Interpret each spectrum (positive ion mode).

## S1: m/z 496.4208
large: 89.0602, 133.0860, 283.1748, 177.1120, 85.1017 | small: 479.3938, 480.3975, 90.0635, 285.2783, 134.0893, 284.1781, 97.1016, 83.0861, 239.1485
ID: Ion C26H58NO7+, likely [M+NH4]+ of C26H54O7; structure open. Elutes at 346 s.
Candidates for C26H54O7 [M+NH4]+, with the chance of each: 3,6,9,12,15,18-Hexaoxadotriacontan-1-ol, CCCCCCCCCCCCCCOCCOCCOCCOCCOCCOCCO 0.30; CCCCCCCCCCCCC(C)OCCOCCOCCOCCOCCOCCO (in silico) 0.07; something else 0.63
Annotated peaks: m/z 479.3938 C26H55O7+; m/z 283.1748 C12H27O7+; m/z 85.1017 C6H13+

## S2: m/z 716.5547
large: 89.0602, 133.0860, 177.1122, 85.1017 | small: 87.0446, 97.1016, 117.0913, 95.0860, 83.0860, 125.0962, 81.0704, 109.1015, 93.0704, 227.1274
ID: [M+NH4]+ of C36H74O12; a weak lead is CCCCCCCCCCCCCCOCCOCCOCCOCCOCCOCCOCCOCCOCCOCCOCCO or something close to it. Class: Organooxygen compounds. Elutes at 346 s.
Candidates for C36H74O12 [M+NH4]+, with the chance of each: CCCCCCCCCCCCCCOCCOCCOCCOCCOCCOCCOCCOCCOCCOCCOCCO 0.65; something else 0.35
Annotated peaks: m/z 227.1274 C12H19O4+; m/z 177.1122 C8H17O4+; m/z 117.0913 C6H13O2+; m/z 109.1015 C8H13+; m/z 97.1016 C7H13+; m/z 95.0860 C7H11+; m/z 93.0704 C7H9+; m/z 89.0602 C4H9O2+; m/z 87.0446 C4H7O2+; m/z 85.1017 C6H13+; m/z 83.0860 C6H11+; m/z 81.0704 C6H9+

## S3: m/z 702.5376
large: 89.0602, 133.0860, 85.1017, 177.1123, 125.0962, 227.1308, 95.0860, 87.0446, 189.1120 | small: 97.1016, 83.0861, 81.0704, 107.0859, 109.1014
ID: Best ion formula, uncertain: C35H76NO12+. This scan alone may not settle the call. Elutes at 347 s.
Annotated peaks: m/z 227.1308 C15H17NO+•; m/z 189.1120 C9H17O4+; m/z 177.1123 C8H17O4+; m/z 109.1014 C8H13+; m/z 107.0859 C8H11+; m/z 97.1016 C7H13+; m/z 95.0860 C7H11+; m/z 89.0602 C4H9O2+; m/z 87.0446 C4H7O2+; m/z 85.1017 C6H13+; m/z 83.0861 C6H11+; m/z 81.0704 C6H9+

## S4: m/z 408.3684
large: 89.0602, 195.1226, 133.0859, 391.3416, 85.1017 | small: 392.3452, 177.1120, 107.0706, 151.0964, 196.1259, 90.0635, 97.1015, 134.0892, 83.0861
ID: [M+NH4]+ of C22H46O5; a weak lead is 2-[2-[2-(2-tetradecoxyethoxy)ethoxy]ethoxy]ethanol, CCCCCCCCCCCCCCOCCOCCOCCOCCO or something close to it. Class: Organooxygen compounds. Elutes at 348 s.
Candidates for C22H46O5 [M+NH4]+, with the chance of each: 2-[2-[2-(2-tetradecoxyethoxy)ethoxy]ethoxy]ethanol, CCCCCCCCCCCCCCOCCOCCOCCOCCO 0.69; something else 0.31
Annotated peaks: m/z 391.3416 C22H47O5+; m/z 195.1226 C8H19O5+; m/z 151.0964 C6H15O4+; m/z 107.0706 C4H11O3+; m/z 85.1017 C6H13+

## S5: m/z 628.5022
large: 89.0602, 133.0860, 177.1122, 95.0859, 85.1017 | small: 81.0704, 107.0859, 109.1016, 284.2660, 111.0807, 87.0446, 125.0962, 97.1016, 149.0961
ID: Ion C32H70NO10+, likely [M+NH4]+ of C32H66O10; structure open. This scan alone may not settle the call. Elutes at 348 s.
Candidates for C32H66O10 [M+NH4]+, with the chance of each: CCCCCCCCCCCCCCOCCOCCOCCOCCOCCOCCOCCOCCOCCO 0.30; something else 0.70
Annotated peaks: m/z 177.1122 C8H17O4+; m/z 111.0807 C7H11O+; m/z 109.1016 C8H13+; m/z 107.0859 C8H11+; m/z 97.1016 C7H13+; m/z 95.0859 C7H11+; m/z 89.0602 C4H9O2+; m/z 87.0446 C4H7O2+; m/z 85.1017 C6H13+; m/z 81.0704 C6H9+

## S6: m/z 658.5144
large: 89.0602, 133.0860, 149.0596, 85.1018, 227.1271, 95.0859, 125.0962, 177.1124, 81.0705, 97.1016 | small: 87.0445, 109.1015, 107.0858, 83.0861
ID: Fragments with one fitting formula: 109.1015 C8H13+, 107.0858 C8H11+, 97.1016 C7H13+, 95.0859 C7H11+, 89.0602 C4H9O2+, 87.0445 C4H7O2+, 85.1018 C6H13+, 83.0861 C6H11+, 81.0705 C6H9+. Elutes at 349 s.

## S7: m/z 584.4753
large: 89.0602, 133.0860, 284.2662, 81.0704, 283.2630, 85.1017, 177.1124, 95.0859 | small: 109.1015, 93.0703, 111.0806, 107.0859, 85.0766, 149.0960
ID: Ion C30H66NO9+, likely [M+NH4]+ of C30H62O9; structure open. Class: Organooxygen compounds. This scan alone may not settle the call. Elutes at 349 s.
Annotated peaks: m/z 283.2630 C18H35O2+; m/z 177.1124 C8H17O4+; m/z 111.0806 C7H11O+; m/z 109.1015 C8H13+; m/z 107.0859 C8H11+; m/z 95.0859 C7H11+; m/z 93.0703 C7H9+; m/z 89.0602 C4H9O2+; m/z 85.1017 C6H13+; m/z 81.0704 C6H9+

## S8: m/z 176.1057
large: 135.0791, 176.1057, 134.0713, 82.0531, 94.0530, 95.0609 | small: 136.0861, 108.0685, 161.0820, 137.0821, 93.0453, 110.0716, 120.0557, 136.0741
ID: Best ion formula, uncertain: C11H14NO+. The call may need more than this one scan. Elutes at 350 s.

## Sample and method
Listed for the study as a whole: Homo sapiens, environmental samples
MS platform: Orbitrap (Q-Exactive)
Preparation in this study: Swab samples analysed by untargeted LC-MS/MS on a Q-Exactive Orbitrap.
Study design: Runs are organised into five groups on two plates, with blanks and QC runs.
Sample: material: swab
